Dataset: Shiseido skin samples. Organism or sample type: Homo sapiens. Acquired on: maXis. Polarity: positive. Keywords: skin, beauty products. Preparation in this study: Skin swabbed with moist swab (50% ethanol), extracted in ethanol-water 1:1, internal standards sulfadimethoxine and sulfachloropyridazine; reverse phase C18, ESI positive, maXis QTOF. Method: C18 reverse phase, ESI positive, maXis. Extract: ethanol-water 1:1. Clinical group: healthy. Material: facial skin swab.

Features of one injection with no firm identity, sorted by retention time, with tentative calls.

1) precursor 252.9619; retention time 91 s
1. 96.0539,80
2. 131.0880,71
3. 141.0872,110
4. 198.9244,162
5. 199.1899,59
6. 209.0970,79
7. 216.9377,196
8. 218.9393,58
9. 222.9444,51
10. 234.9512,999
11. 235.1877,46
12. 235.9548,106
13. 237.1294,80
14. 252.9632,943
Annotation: Likely inorganic or metal-containing ion. Estimated probability 0.80.

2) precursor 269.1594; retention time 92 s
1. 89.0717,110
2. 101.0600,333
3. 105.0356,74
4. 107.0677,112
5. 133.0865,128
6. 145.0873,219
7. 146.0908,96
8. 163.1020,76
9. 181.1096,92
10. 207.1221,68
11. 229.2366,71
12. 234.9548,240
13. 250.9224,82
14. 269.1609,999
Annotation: Ion formula C11H25O7+; adduct and structure open. This scan alone may not settle the call.

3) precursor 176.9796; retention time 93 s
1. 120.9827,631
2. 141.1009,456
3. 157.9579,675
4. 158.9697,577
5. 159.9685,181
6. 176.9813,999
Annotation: Losses from the precursor: H2O to 158.9697. Best ion formula, uncertain: C6H2NaO5+. This ion alone may not settle the call.

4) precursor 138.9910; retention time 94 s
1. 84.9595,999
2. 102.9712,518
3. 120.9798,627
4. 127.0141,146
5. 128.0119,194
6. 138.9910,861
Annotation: Probably not a sample metabolite as such: calcium adduct ion, CaCH7O5+. Estimated probability 0.79.

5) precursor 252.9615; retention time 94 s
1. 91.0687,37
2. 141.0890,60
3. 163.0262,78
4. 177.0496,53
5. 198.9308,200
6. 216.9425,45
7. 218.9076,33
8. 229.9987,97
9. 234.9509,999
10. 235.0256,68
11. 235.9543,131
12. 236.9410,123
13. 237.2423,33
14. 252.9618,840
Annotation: Likely inorganic or metal-containing ion. Estimated probability 0.80.

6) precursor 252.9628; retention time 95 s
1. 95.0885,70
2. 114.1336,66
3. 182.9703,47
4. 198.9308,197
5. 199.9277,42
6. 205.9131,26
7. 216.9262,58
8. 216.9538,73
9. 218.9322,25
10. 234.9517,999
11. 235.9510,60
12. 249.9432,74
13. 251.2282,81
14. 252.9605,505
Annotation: Likely inorganic or metal-containing ion. Estimated probability 0.80.

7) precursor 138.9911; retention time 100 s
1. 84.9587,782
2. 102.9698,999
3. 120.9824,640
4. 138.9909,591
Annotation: Probably not a sample metabolite as such: calcium adduct ion, CaCH7O5+. Estimated probability 0.79.

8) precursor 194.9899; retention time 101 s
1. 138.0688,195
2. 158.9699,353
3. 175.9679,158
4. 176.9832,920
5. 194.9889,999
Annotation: Losses from the precursor: 2 H2O to 158.9699. Ion formula C6H4NaO6+; adduct and structure open. This scan alone may not settle the call.
